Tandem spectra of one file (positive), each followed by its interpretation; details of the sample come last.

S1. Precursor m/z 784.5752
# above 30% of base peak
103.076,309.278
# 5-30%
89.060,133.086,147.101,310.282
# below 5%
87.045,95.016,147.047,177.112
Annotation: C40H82NO13+; most likely C40H78O13 as [M+NH4]+. No structure assigned. Confidence 0.80. Retention time: 8.1 min.
Peaks: 87.045 = C4H7O2+ | 89.060 = C4H9O2+ | 103.076 = C5H11O2+ | 147.101 = C7H15O3+ | 177.112 = C8H17O4+ | 309.278 = C20H37O2+
Chance of each structure for C40H78O13 [M+NH4]+: 0.11 CCCCCCCCC=CCCCCCCCC(=O)OCCOCCOCCOCCOCCOCCOCCOCCOCCOCCOCCO (in silico) | 0.89 something else

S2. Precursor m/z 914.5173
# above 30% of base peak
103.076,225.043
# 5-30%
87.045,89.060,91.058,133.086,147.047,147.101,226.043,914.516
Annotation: Small ions: 89.060 C4H9O2+, 87.045 C4H7O2+. No confident formula. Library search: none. Retention time: 8.3 min.

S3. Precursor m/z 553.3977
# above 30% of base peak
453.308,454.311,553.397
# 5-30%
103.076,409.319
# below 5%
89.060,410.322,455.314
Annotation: C32H54N2NaO4+; most likely C32H54N2O4 as [M+Na]+. No structure assigned. This ion alone may not settle the call. Confidence 0.84. Retention time: 8.3 min.
Peaks: 103.076 = C5H11O2+ | 453.308 = C26H42N2NaO3+ | 553.397 = precursor

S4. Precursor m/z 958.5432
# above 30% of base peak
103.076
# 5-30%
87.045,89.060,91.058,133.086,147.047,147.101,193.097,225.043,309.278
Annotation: Small ions: 89.060 C4H9O2+, 87.045 C4H7O2+. No confident formula. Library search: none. Retention time: 8.3 min.

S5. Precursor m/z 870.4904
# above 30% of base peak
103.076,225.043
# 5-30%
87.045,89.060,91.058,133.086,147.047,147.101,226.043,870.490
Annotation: Small ions: 89.060 C4H9O2+, 87.045 C4H7O2+. No confident formula. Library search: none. Retention time: 8.3 min.

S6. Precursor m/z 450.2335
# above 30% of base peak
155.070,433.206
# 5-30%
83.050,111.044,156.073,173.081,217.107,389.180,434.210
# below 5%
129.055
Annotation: Likely 1,4,7,14,17,20-hexaoxacyclohexacosane-8,13,21,26-tetrone, O=C1CCCCC(=O)OCCOCCOC(=O)CCCCC(=O)OCCOCCO1 (C20H32O10, [M+NH4]+). Likely class: Carboxylic acids and derivatives. Confidence 0.74. Retention time: 8.3 min.
Peaks: 83.050 = C5H7O+ | 111.044 = C6H7O2+ | 129.055 = C6H9O3+ | 173.081 = C8H13O4+ | 217.107 = C10H17O5+ | 389.180 = C18H29O9+ | 433.206 = C20H33O10+
Chance of each structure for C20H32O10 [M+NH4]+: 0.74 1,4,7,14,17,20-hexaoxacyclohexacosane-8,13,21,26-tetrone, O=C1CCCCC(=O)OCCOCCOC(=O)CCCCC(=O)OCCOCCO1 | 0.26 something else

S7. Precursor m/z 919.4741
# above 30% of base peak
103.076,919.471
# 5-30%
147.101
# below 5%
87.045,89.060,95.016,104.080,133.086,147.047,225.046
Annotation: Small ions: 89.060 C4H9O2+, 87.045 C4H7O2+. No confident formula. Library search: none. Retention time: 8.3 min.

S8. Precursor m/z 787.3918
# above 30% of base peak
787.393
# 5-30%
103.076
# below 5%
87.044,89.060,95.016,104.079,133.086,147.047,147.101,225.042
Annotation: Small ions: 89.060 C4H9O2+, 87.044 C4H7O2+. No confident formula. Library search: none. Retention time: 8.5 min.

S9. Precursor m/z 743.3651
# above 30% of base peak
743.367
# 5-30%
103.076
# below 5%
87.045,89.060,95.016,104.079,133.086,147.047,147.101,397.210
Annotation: Small ions: 89.060 C4H9O2+, 87.045 C4H7O2+. Formula candidates: C37H59O13S+ (94% of fragment height). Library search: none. Retention time: 8.5 min.

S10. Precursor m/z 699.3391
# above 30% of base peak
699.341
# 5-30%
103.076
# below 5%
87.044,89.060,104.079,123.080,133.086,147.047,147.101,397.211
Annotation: Small ions: 89.060 C4H9O2+, 87.044 C4H7O2+. No confident formula. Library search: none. Retention time: 8.6 min.

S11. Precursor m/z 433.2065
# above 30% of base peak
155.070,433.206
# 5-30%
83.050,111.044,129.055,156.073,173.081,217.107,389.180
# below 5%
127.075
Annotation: [M+H]+ of C20H32O10; best candidate, uncertain: 1,4,7,14,17,20-hexaoxacyclohexacosane-8,13,21,26-tetrone, O=C1CCCCC(=O)OCCOCCOC(=O)CCCCC(=O)OCCOCCO1. Likely class: Carboxylic acids and derivatives. Confidence 0.67. Retention time: 8.7 min.
Peaks: 83.050 = C5H7O+ | 111.044 = C6H7O2+ | 127.075 = C7H11O2+ | 129.055 = C6H9O3+ | 173.081 = C8H13O4+ | 217.107 = C10H17O5+ | 389.180 = C18H29O9+ | 433.206 = precursor
Chance of each structure for C20H32O10 [M+H]+: 0.67 1,4,7,14,17,20-hexaoxacyclohexacosane-8,13,21,26-tetrone, O=C1CCCCC(=O)OCCOCCOC(=O)CCCCC(=O)OCCOCCO1 | 0.33 something else

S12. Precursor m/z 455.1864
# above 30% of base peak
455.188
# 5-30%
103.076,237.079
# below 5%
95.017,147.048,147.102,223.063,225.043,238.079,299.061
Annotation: [M+Na]+ of C20H32O10; best candidate, uncertain: 1,4,7,14,17,20-hexaoxacyclohexacosane-8,13,21,26-tetrone, O=C1CCCCC(=O)OCCOCCOC(=O)CCCCC(=O)OCCOCCO1. Likely class: Carboxylic acids and derivatives. This ion alone may not settle the call. Confidence 0.61. Retention time: 8.7 min.
Peaks: 103.076 = C5H11O2+ | 147.102 = C7H15O3+ | 455.188 = precursor

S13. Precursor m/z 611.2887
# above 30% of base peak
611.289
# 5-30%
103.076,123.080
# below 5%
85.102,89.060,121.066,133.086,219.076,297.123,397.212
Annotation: Small ions: 89.060 C4H9O2+, 85.102 C6H13+. No confident formula. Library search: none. Retention time: 8.7 min.

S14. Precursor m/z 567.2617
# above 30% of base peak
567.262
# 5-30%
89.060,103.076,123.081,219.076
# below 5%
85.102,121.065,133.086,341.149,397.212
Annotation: Small ions: 89.060 C4H9O2+, 85.102 C6H13+. No confident formula. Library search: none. Retention time: 8.8 min.

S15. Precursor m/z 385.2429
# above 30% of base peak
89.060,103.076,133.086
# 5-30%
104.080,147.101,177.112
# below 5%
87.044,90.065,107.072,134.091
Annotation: Tentatively COCCOCCOCCOCCOCCOCCOCCOCCO or a related isomer (C17H36O9, [M+H]+). Likely class: Organooxygen compounds. Confidence 0.51. Retention time: 8.8 min.
Peaks: 87.044 = C4H7O2+ | 89.060 = C4H9O2+ | 103.076 = C5H11O2+ | 147.101 = C7H15O3+ | 177.112 = C8H17O4+
Chance of each structure for C17H36O9 [M+H]+: 0.39 COCCOCCOCCOCCOCCOCCOCCOCCO | 0.61 something else

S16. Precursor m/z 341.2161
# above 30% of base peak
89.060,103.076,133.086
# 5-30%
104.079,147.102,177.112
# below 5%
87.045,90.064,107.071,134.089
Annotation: Tentatively COCCOCCOCCOCCOCCOCCOCCO or a related isomer (C15H32O8, [M+H]+). Likely class: Organooxygen compounds. Confidence 0.52. Retention time: 8.8 min.
Peaks: 89.060 = C4H9O2+ | 103.076 = C5H11O2+ | 147.102 = C7H15O3+ | 177.112 = C8H17O4+
Chance of each structure for C15H32O8 [M+H]+: 0.41 COCCOCCOCCOCCOCCOCCOCCO | 0.59 something else

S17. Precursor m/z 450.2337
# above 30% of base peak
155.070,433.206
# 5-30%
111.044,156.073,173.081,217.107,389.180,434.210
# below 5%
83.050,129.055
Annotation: Likely 1,4,7,14,17,20-hexaoxacyclohexacosane-8,13,21,26-tetrone, O=C1CCCCC(=O)OCCOCCOC(=O)CCCCC(=O)OCCOCCO1 (C20H32O10, [M+NH4]+). Likely class: Carboxylic acids and derivatives. Confidence 0.74. Retention time: 9.0 min.
Peaks: 83.050 = C5H7O+ | 111.044 = C6H7O2+ | 129.055 = C6H9O3+ | 173.081 = C8H13O4+ | 217.107 = C10H17O5+ | 389.180 = C18H29O9+ | 433.206 = C20H33O10+
Chance of each structure for C20H32O10 [M+NH4]+: 0.74 1,4,7,14,17,20-hexaoxacyclohexacosane-8,13,21,26-tetrone, O=C1CCCCC(=O)OCCOCCOC(=O)CCCCC(=O)OCCOCCO1 | 0.26 something else

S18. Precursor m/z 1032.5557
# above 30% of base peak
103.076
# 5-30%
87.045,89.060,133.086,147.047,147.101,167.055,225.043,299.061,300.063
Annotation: Small ions: 89.060 C4H9O2+, 87.045 C4H7O2+. No confident formula. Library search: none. Retention time: 9.0 min.

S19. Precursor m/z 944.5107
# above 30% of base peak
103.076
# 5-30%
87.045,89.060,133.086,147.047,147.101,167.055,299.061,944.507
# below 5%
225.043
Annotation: Small ions: 89.060 C4H9O2+, 87.045 C4H7O2+. No confident formula. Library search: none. Retention time: 9.1 min.

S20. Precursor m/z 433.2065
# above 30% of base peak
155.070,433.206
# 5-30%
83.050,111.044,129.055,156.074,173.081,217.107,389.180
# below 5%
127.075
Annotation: [M+H]+ of C20H32O10; best candidate, uncertain: 1,4,7,14,17,20-hexaoxacyclohexacosane-8,13,21,26-tetrone, O=C1CCCCC(=O)OCCOCCOC(=O)CCCCC(=O)OCCOCCO1. Likely class: Carboxylic acids and derivatives. Confidence 0.67. Retention time: 9.2 min.
Peaks: 83.050 = C5H7O+ | 111.044 = C6H7O2+ | 127.075 = C7H11O2+ | 129.055 = C6H9O3+ | 173.081 = C8H13O4+ | 217.107 = C10H17O5+ | 389.180 = C18H29O9+ | 433.206 = precursor
Chance of each structure for C20H32O10 [M+H]+: 0.67 1,4,7,14,17,20-hexaoxacyclohexacosane-8,13,21,26-tetrone, O=C1CCCCC(=O)OCCOCCOC(=O)CCCCC(=O)OCCOCCO1 | 0.33 something else

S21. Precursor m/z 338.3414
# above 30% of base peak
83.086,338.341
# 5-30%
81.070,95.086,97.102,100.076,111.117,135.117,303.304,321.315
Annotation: C22H44NO+; most likely C22H43NO as [M+H]+. No structure assigned. Likely class: Fatty Acyls. Confidence 0.98. Retention time: 9.2 min.
Peaks: 81.070 = C6H9+ | 83.086 = C6H11+ | 95.086 = C7H11+ | 97.102 = C7H13+ | 100.076 = C5H10NO+ | 111.117 = C8H15+ | 135.117 = C10H15+ | 303.304 = C22H39+ | 321.315 = C22H41O+ | 338.341 = precursor

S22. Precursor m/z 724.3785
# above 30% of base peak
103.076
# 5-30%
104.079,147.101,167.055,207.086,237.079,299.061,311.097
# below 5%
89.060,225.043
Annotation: Formula candidates: C33H58NO16+ (93% of fragment height). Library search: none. Retention time: 9.3 min.

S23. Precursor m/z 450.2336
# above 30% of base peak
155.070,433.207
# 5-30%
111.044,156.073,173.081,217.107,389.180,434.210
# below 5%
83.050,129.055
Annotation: Likely 1,4,7,14,17,20-hexaoxacyclohexacosane-8,13,21,26-tetrone, O=C1CCCCC(=O)OCCOCCOC(=O)CCCCC(=O)OCCOCCO1 (C20H32O10, [M+NH4]+). Likely class: Carboxylic acids and derivatives. Confidence 0.74. Retention time: 9.4 min.
Peaks: 83.050 = C5H7O+ | 111.044 = C6H7O2+ | 129.055 = C6H9O3+ | 173.081 = C8H13O4+ | 217.107 = C10H17O5+ | 389.180 = C18H29O9+ | 433.207 = C20H33O10+
Chance of each structure for C20H32O10 [M+NH4]+: 0.74 1,4,7,14,17,20-hexaoxacyclohexacosane-8,13,21,26-tetrone, O=C1CCCCC(=O)OCCOCCOC(=O)CCCCC(=O)OCCOCCO1 | 0.26 something else

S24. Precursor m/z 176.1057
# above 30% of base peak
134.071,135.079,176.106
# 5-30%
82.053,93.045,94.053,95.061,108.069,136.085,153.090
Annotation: Formula candidates: C11H14NO+ (36% of fragment height). If right, neutral C11H13NO, [M+H]+. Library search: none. Retention time: 9.7 min.

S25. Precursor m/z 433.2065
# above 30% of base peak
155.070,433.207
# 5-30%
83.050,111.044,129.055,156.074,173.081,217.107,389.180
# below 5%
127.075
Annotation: [M+H]+ of C20H32O10; best candidate, uncertain: 1,4,7,14,17,20-hexaoxacyclohexacosane-8,13,21,26-tetrone, O=C1CCCCC(=O)OCCOCCOC(=O)CCCCC(=O)OCCOCCO1. Likely class: Carboxylic acids and derivatives. Confidence 0.67. Retention time: 9.8 min.
Peaks: 83.050 = C5H7O+ | 111.044 = C6H7O2+ | 127.075 = C7H11O2+ | 129.055 = C6H9O3+ | 173.081 = C8H13O4+ | 217.107 = C10H17O5+ | 389.180 = C18H29O9+ | 433.207 = precursor
Chance of each structure for C20H32O10 [M+H]+: 0.67 1,4,7,14,17,20-hexaoxacyclohexacosane-8,13,21,26-tetrone, O=C1CCCCC(=O)OCCOCCOC(=O)CCCCC(=O)OCCOCCO1 | 0.33 something else

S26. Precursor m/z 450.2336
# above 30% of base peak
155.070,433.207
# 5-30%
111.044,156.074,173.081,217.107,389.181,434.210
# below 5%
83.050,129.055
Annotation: Likely 1,4,7,14,17,20-hexaoxacyclohexacosane-8,13,21,26-tetrone, O=C1CCCCC(=O)OCCOCCOC(=O)CCCCC(=O)OCCOCCO1 (C20H32O10, [M+NH4]+). Likely class: Carboxylic acids and derivatives. Confidence 0.74. Retention time: 9.9 min.
Peaks: 111.044 = C6H7O2+ | 129.055 = C6H9O3+ | 173.081 = C8H13O4+ | 217.107 = C10H17O5+ | 389.181 = C18H29O9+ | 433.207 = C20H33O10+
Chance of each structure for C20H32O10 [M+NH4]+: 0.74 1,4,7,14,17,20-hexaoxacyclohexacosane-8,13,21,26-tetrone, O=C1CCCCC(=O)OCCOCCOC(=O)CCCCC(=O)OCCOCCO1 | 0.26 something else

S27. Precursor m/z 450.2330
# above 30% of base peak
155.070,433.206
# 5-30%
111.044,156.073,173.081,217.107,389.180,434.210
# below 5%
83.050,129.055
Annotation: Likely 1,4,7,14,17,20-hexaoxacyclohexacosane-8,13,21,26-tetrone, O=C1CCCCC(=O)OCCOCCOC(=O)CCCCC(=O)OCCOCCO1 (C20H32O10, [M+NH4]+). Likely class: Carboxylic acids and derivatives. Confidence 0.74. Retention time: 10.4 min.
Peaks: 111.044 = C6H7O2+ | 129.055 = C6H9O3+ | 173.081 = C8H13O4+ | 217.107 = C10H17O5+ | 389.180 = C18H29O9+ | 433.206 = C20H33O10+
Chance of each structure for C20H32O10 [M+NH4]+: 0.74 1,4,7,14,17,20-hexaoxacyclohexacosane-8,13,21,26-tetrone, O=C1CCCCC(=O)OCCOCCOC(=O)CCCCC(=O)OCCOCCO1 | 0.26 something else

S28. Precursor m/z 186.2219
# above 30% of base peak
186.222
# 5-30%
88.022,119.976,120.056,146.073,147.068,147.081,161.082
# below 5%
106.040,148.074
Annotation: Ion formula probably C12H28N+. May be an in-source fragment. Retention time: 10.5 min.

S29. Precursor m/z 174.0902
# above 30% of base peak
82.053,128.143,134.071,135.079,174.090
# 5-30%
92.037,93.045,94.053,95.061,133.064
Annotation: No confident formula. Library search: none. Retention time: 10.6 min.

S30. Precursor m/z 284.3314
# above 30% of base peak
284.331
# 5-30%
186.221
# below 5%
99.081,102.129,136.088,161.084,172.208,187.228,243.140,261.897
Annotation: Ion formula probably C19H42N+. A better scan would help confirm this. Confidence 0.81. Retention time: 10.6 min.
Peaks: 102.129 = C6H16N+ | 172.208 = C11H26N+ | 186.221 = C12H28N+ | 284.331 = precursor

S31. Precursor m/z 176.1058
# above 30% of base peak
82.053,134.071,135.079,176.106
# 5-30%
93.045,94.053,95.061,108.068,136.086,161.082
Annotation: Ion formula probably C11H14NO+. A better scan would help confirm this. Retention time: 10.7 min.

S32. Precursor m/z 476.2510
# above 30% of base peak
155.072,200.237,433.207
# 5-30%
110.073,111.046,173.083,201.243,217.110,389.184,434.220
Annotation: Small ions: 111.046 C6H7O2+. Formula candidates: C22H38NO10+ (85% of fragment height). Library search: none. Retention time: 10.7 min.

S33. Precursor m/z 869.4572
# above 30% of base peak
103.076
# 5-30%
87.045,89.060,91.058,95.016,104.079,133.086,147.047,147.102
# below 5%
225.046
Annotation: Small ions: 89.060 C4H9O2+, 87.045 C4H7O2+. No confident formula. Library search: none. Retention time: 10.7 min.

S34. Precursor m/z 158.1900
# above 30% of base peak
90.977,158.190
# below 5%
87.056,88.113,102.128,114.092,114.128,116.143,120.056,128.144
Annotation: Likely inorganic or metal-containing ion. A better scan would help confirm this. Confidence 0.74. Retention time: 10.8 min.

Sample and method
Organism or sample type: Homo sapiens
Acquired on: Q Exactive
Preparation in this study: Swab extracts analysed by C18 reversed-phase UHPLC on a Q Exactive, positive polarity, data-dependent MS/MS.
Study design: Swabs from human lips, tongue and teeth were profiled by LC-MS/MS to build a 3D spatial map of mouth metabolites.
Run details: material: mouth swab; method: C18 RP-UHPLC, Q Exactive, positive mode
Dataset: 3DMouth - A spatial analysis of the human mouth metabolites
Keywords: Human, Swab, Mouth, Teeth
